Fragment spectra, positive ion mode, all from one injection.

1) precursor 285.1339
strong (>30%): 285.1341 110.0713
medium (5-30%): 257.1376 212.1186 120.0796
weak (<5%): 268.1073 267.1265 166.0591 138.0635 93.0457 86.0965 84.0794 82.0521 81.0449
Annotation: Tentatively CYCLO(-HIS-PHE), O=C1NC(Cc2cnc[nH]2)C(=O)NC1Cc1ccccc1 or a related isomer (C15H16N4O2, [M+H]+). Class: Carboxylic acids and derivatives. Estimated probability 0.69. RT 0.7 min.
Chance of each structure: CYCLO(-HIS-PHE), O=C1NC(Cc2cnc[nH]2)C(=O)NC1Cc1ccccc1 as [M+H]+, p=0.69; Phe-his, NC(Cc1ccccc1)C(=O)NC(Cc1cnc[nH]1)C(=O)O as [M+H-H2O]+, p=0.09; none of these, p=0.22
Assigned peaks: m/z 81.0449 C4H5N2+; m/z 84.0794 C5H10N+; m/z 86.0965 C5H12N+; m/z 93.0457 C5H5N2+; m/z 110.0713 C5H8N3+; m/z 120.0796 C8H10N+; m/z 166.0591 C7H8N3O2+; m/z 212.1186 C13H14N3+; m/z 257.1376 C14H17N4O+; m/z 268.1073 C15H14N3O2+; m/z 285.1341 C15H17N4O2+ precursor

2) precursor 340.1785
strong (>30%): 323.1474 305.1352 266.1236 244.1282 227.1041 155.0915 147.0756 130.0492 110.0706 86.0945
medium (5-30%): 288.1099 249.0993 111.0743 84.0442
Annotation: Tentatively Alogliptin, Cn1c(=O)cc(N2CCCC(N)C2)n(Cc2ccccc2C#N)c1=O or a related isomer (C18H21N5O2, [M+H]+). This scan alone may not settle the call. Estimated probability 0.55. RT 0.8 min.
Chance of each structure for C18H21N5O2 [M+H]+: Alogliptin, Cn1c(=O)cc(N2CCCC(N)C2)n(Cc2ccccc2C#N)c1=O, p=0.34; none of these, p=0.66
Assigned peaks: m/z 84.0442 C4H6NO+; m/z 110.0706 C5H8N3+; m/z 155.0915 C6H11N4O+; m/z 323.1474 C18H19N4O2+

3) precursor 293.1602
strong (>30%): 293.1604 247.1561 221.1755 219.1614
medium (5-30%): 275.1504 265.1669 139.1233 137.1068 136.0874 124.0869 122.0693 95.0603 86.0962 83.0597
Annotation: The ion is C14H21N4O3+. Class: Carboxylic acids and derivatives. Estimated probability 0.99. RT 0.9 min.
Chance of each structure for C14H20N4O3 [M+H]+: CC(C)CC1NC=CN(C(Cc2cnc[nH]2)C(=O)O)C1=O (in silico), p=0.10; none of these, p=0.90
Assigned peaks: m/z 83.0597 C4H7N2+; m/z 86.0962 C5H12N+; m/z 95.0603 C5H7N2+; m/z 124.0869 C6H10N3+; m/z 136.0874 C7H10N3+; m/z 137.1068 C8H13N2+; m/z 139.1233 C8H15N2+; m/z 221.1755 C12H21N4+; m/z 247.1561 C13H19N4O+; m/z 265.1669 C13H21N4O2+; m/z 275.1504 C14H19N4O2+; m/z 293.1604 C14H21N4O3+ precursor

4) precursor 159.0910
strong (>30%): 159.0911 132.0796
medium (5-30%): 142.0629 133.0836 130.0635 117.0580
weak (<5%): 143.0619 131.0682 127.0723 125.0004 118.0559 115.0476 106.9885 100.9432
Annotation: C10H11N2+; most likely C10H10N2 as [M+H]+. No structure assigned. This scan alone may not settle the call. Estimated probability 0.90. RT 0.9 min.
Chance of each structure for C10H10N2 [M+H]+: 1,5-Naphthalenediamine, Nc1cccc2c(N)cccc12, p=0.23; none of these, p=0.77
Assigned peaks: m/z 130.0635 C9H8N+; m/z 132.0796 C9H10N+; m/z 159.0911 C10H11N2+ precursor

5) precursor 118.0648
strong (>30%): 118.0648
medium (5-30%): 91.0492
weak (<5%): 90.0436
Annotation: The ion is C8H8N+. This scan alone may not settle the call. RT 0.9 min.

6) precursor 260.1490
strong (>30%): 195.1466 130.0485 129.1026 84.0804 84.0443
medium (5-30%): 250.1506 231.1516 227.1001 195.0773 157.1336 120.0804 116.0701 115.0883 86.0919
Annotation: Tentatively 1,N6-Hydroxy-epoxyoctenal-adenine, CCCCCC(O)c1cnc2c3[nH]cnc3ncn12 or a related isomer (C13H17N5O, [M+H]+). This spectrum alone may not be enough to confirm it. Estimated probability 0.59. RT 0.9 min.
Chance of each structure for C13H17N5O [M+H]+: 1,N6-Hydroxy-epoxyoctenal-adenine, CCCCCC(O)c1cnc2c3[nH]cnc3ncn12, p=0.44; none of these, p=0.56
Assigned peaks: m/z 84.0443 C4H6NO+; m/z 84.0804 C5H10N+; m/z 120.0804 C8H10N+; m/z 129.1026 C6H13N2O+

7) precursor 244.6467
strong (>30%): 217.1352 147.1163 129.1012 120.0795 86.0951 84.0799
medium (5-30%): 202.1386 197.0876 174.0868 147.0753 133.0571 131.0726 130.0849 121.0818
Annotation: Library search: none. No formula scored well. RT 0.9 min.

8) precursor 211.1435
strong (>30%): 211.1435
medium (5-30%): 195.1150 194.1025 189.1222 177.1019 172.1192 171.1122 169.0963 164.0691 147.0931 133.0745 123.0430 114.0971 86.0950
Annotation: The ion is C11H19N2O2+. This scan alone may not settle the call. Estimated probability 0.96. RT 1.0 min.
Assigned peaks: m/z 86.0950 C5H12N+; m/z 123.0430 C7H7O2+; m/z 133.0745 C8H9N2+; m/z 147.0931 C9H11N2+; m/z 169.0963 C8H13N2O2+; m/z 171.1122 C8H15N2O2+; m/z 177.1019 C10H13N2O+; m/z 211.1435 C11H19N2O2+ precursor

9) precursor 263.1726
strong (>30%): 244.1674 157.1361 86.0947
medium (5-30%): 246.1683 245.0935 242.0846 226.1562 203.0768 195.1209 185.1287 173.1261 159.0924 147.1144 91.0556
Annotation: Best ion formula, uncertain: C15H23N2O2+. This scan alone may not settle the call. Much of the strong signal is not assigned to this ion. RT 1.0 min.

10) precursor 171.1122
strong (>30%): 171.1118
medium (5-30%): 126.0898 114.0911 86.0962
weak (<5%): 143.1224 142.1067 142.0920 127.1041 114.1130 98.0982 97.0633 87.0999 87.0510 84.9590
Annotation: C8H15N2O2+; most likely C8H14N2O2 as [M+H]+. No structure assigned. This scan alone may not settle the call. Estimated probability 0.84. RT 1.0 min.
Chance of each structure: Gly-Leu, CC(C)CC(NC(=O)CN)C(=O)O as [M+H-H2O]+, p=0.09; 3-butylpiperazine-2,5-dione, CCCCC1NC(=O)CNC1=O as [M+H]+, p=0.03; none of these, p=0.88
Assigned peaks: m/z 86.0962 C5H12N+; m/z 97.0633 C6H9O+; m/z 114.0911 C6H12NO+; m/z 126.0898 C7H12NO+; m/z 171.1118 C8H15N2O2+ precursor

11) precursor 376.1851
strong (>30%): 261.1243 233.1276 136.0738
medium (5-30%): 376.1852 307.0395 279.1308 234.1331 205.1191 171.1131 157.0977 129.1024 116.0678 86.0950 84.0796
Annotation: Tentatively Pro-Tyr-Pro, O=C(NC(Cc1ccc(O)cc1)C(=O)N1CCCC1C(=O)O)C1CCCN1 or a related isomer (C19H25N3O5, [M+H]+). Estimated probability 0.51. RT 1.0 min.
Chance of each structure for C19H25N3O5 [M+H]+: Pro-Tyr-Pro, O=C(NC(Cc1ccc(O)cc1)C(=O)N1CCCC1C(=O)O)C1CCCN1, p=0.17; none of these, p=0.83
Assigned peaks: m/z 84.0796 C5H10N+; m/z 86.0950 C5H12N+; m/z 129.1024 C6H13N2O+; m/z 136.0738 C8H10NO+; m/z 157.0977 C7H13N2O2+; m/z 171.1131 C8H15N2O2+; m/z 205.1191 C8H17N2O4+; m/z 233.1276 C13H17N2O2+; m/z 261.1243 C14H17N2O3+; m/z 279.1308 C14H19N2O4+; m/z 376.1852 C19H26N3O5+ precursor

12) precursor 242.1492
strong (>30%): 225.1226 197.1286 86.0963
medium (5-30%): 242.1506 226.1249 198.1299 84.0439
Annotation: Tentatively CC(C)CC1NC(=O)C(CCC(N)=O)NC1=O or a related isomer (C11H19N3O3, [M+H]+). Class: Carboxylic acids and derivatives. Estimated probability 0.62. RT 1.0 min.
Chance of each structure for C11H19N3O3 [M+H]+: CC(C)CC1NC(=O)C(CCC(N)=O)NC1=O, p=0.62; 3-(5-butan-2-yl-3,6-dioxopiperazin-2-yl)propanamide, CCC(C)C1NC(=O)C(CCC(N)=O)NC1=O (in silico), p=0.03; none of these, p=0.35
Assigned peaks: m/z 84.0439 C4H6NO+; m/z 86.0963 C5H12N+; m/z 197.1286 C10H17N2O2+; m/z 225.1226 C11H17N2O3+; m/z 242.1506 C11H20N3O3+ precursor

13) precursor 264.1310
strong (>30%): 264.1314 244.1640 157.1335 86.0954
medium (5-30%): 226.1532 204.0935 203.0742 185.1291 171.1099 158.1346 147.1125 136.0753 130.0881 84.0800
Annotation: C11H19N3NaO3+; most likely C11H19N3O3 as [M+Na]+. No structure assigned. Class: Carboxylic acids and derivatives. Another ion of the same compound would help confirm this. Estimated probability 0.90. RT 1.1 min.
Assigned peaks: m/z 84.0800 C5H10N+; m/z 86.0954 C5H12N+; m/z 136.0753 C8H10NO+; m/z 157.1335 C8H17N2O+; m/z 171.1099 C6H16N2NaO2+; m/z 185.1291 C9H17N2O2+; m/z 264.1314 C11H19N3NaO3+ precursor

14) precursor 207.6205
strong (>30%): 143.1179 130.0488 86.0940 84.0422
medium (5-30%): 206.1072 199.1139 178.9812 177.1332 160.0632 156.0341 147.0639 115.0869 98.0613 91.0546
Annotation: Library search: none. No formula scored well. RT 1.2 min.

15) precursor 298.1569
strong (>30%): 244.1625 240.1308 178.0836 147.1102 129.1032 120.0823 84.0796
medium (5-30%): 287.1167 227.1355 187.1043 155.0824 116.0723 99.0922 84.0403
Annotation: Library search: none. No formula scored well. Low-mass fragments fit 99.0922 C5H11N2+, 84.0796 C5H10N+. Possible markers: 84.0796 (lysine or pipecolate immonium). RT 1.2 min.

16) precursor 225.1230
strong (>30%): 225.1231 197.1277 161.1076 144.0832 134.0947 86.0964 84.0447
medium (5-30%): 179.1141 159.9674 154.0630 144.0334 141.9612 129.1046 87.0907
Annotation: Best ion formula, uncertain: C11H17N2O3+. Estimated probability 0.61. RT 1.2 min.
Chance of each structure: Pyroglutamylleucine, CC(C)CC(NC(=O)C1CCC(=O)N1)C(=O)O as [M+H-H2O]+, p=0.07; 2-amino-4-(2-amino-5-methylphenyl)-4-hydroxybutanoic acid, Cc1ccc(N)c(C(O)CC(N)C(=O)O)c1 as [M+H]+, p=0.07; none of these, p=0.86
Assigned peaks: m/z 84.0447 C4H6NO+; m/z 86.0964 C5H12N+; m/z 87.0907 C4H11N2+; m/z 134.0947 C9H12N+; m/z 161.1076 C10H13N2+; m/z 197.1277 C10H17N2O2+; m/z 225.1231 C11H17N2O3+ precursor

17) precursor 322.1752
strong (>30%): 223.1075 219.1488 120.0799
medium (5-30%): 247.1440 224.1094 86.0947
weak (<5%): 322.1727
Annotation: Likely Val-Phe-Gly, CC(C)C(N)C(=O)NC(Cc1ccccc1)C(=O)NCC(=O)O or a close isomer (C16H23N3O4, [M+H]+). Class: Polypeptides. Estimated probability 0.78. RT 1.2 min.
Chance of each structure for C16H23N3O4 [M+H]+: Val-Phe-Gly, CC(C)C(N)C(=O)NC(Cc1ccccc1)C(=O)NCC(=O)O, p=0.78; none of these, p=0.22
Assigned peaks: m/z 86.0947 C5H12N+; m/z 120.0799 C8H10N+; m/z 219.1488 C13H19N2O+; m/z 223.1075 C11H15N2O3+; m/z 247.1440 C14H19N2O2+; m/z 322.1727 C16H24N3O4+ precursor

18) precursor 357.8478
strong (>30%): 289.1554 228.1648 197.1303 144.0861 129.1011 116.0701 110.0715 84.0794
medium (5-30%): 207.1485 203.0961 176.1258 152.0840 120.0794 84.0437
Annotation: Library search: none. No formula scored well. Low-mass fragments fit 116.0701 C5H10NO2+, 84.0794 C5H10N+. Possible markers: 84.0794 (lysine or pipecolate immonium). RT 1.2 min.

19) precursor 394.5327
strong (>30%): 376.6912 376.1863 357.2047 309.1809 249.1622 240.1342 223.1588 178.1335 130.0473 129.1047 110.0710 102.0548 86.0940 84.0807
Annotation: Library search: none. No formula scored well. Low-mass fragments fit 102.0548 C4H8NO2+, 84.0807 C5H10N+. Possible markers: 84.0807 (lysine or pipecolate immonium). RT 1.2 min.

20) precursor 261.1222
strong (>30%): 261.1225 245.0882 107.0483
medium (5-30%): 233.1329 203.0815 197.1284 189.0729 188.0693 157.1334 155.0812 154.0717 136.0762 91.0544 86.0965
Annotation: The ion is C14H17N2O3+. Class: Carboxylic acids and derivatives. Estimated probability 1.00. RT 1.3 min.
Assigned peaks: m/z 86.0965 C5H12N+; m/z 91.0544 C7H7+; m/z 107.0483 C7H7O+; m/z 136.0762 C8H10NO+; m/z 155.0812 C7H11N2O2+; m/z 188.0693 C11H10NO2+; m/z 203.0815 C11H11N2O2+; m/z 261.1225 C14H17N2O3+ precursor

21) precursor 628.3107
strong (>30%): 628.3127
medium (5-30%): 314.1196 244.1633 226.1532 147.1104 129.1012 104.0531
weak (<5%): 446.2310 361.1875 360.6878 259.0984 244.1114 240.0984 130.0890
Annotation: C27H46N7O8S+; most likely C27H45N7O8S as [M+H]+. No structure assigned. Class: Polypeptides. This scan alone may not settle the call. Estimated probability 0.89. RT 1.3 min.
Chance of each structure for C27H45N7O8S [M+H]+: CSCCC(NC(=O)C(C)NC(=O)C1CCC(=O)N1)C(=O)NC(C)C(=O)N1CCCC1C(=O)NC(CCCCN)C(=O)O (in silico), p=0.16; none of these, p=0.84
Assigned peaks: m/z 104.0531 C4H10NS+; m/z 129.1012 C6H13N2O+; m/z 628.3127 C27H46N7O8S+ precursor

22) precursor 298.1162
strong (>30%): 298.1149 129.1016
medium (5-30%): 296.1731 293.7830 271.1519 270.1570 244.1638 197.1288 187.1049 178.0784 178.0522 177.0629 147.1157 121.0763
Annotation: The ion is C14H17N3NaO3+. Another ion of the same compound would help confirm this. RT 1.3 min.

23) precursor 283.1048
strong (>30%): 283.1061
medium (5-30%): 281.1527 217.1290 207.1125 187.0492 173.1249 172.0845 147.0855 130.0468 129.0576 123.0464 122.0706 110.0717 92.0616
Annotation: Best ion formula, uncertain: C14H16N2NaO3+. Another ion of the same compound would help confirm this. RT 1.3 min.

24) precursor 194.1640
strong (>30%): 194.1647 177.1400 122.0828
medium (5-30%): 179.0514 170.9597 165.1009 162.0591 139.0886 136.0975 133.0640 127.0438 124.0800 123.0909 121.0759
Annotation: C11H20N3+; most likely C11H19N3 as [M+H]+. No structure assigned. Class: Diazines. This scan alone may not settle the call. Estimated probability 0.84. RT 1.4 min.
Assigned peaks: m/z 121.0759 C7H9N2+; m/z 123.0909 C7H11N2+; m/z 177.1400 C11H17N2+; m/z 194.1647 C11H20N3+ precursor

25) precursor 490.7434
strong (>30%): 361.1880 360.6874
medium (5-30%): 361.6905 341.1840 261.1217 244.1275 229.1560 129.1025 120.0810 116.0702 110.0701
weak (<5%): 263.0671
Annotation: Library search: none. No formula scored well. Low-mass fragments fit 120.0810 C8H10N+, 116.0702 C5H10NO2+. RT 1.4 min.

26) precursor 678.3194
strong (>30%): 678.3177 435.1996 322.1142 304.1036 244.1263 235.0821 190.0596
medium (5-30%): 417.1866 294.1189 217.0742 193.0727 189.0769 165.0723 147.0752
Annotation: Best ion formula, uncertain: C29H44N9O10+. Estimated probability 0.84. RT 1.4 min.
Assigned peaks: m/z 147.0752 C5H11N2O3+; m/z 193.0727 C8H9N4O2+; m/z 217.0742 C15H9N2+; m/z 678.3177 C29H44N9O10+ precursor

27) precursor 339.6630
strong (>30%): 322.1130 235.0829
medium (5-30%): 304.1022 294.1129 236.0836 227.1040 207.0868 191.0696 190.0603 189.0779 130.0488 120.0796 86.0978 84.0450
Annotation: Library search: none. No formula scored well. Low-mass fragments fit 86.0978 C5H12N+, 84.0450 C4H6NO+. Possible markers: 86.0978 (leucine or isoleucine immonium), 84.0450 (glutamate or glutamine fragment). RT 1.4 min.

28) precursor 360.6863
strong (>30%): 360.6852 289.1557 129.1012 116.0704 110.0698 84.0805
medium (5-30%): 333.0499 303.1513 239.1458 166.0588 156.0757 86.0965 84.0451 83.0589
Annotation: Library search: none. No formula scored well. Low-mass fragments fit 116.0704 C5H10NO2+, 86.0965 C5H12N+, 84.0805 C5H10N+, 84.0451 C4H6NO+. Possible markers: 84.0805 (lysine or pipecolate immonium). RT 1.5 min.

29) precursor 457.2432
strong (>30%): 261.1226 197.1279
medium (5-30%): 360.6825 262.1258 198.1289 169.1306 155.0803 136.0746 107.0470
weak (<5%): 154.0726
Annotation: Tentatively Mabetailiamide, CC(C)C1NC(=O)C2CCCN2C(=O)C(Cc2ccc(O)cc2)NC(=O)C2CCCN2C1=O or a related isomer (C24H32N4O5, [M+H]+). Class: Carboxylic acids and derivatives. Estimated probability 0.58. RT 1.5 min.
Chance of each structure for C24H32N4O5 [M+H]+: Mabetailiamide, CC(C)C1NC(=O)C2CCCN2C(=O)C(Cc2ccc(O)cc2)NC(=O)C2CCCN2C1=O, p=0.58; none of these, p=0.42
Assigned peaks: m/z 136.0746 C8H10NO+; m/z 155.0803 C7H11N2O2+; m/z 197.1279 C10H17N2O2+; m/z 261.1226 C14H17N2O3+

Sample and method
Species: Citrobacter freundii
Mass spectrometer: maXis 4G
Study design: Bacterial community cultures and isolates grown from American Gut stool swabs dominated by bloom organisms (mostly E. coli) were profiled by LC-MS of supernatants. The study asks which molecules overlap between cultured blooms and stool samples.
Material: culture supernatant
Extract: solid-phase extraction, methanol eluate
Medium: tryptic soy broth
Title: AMG Bloom Attack
Accession: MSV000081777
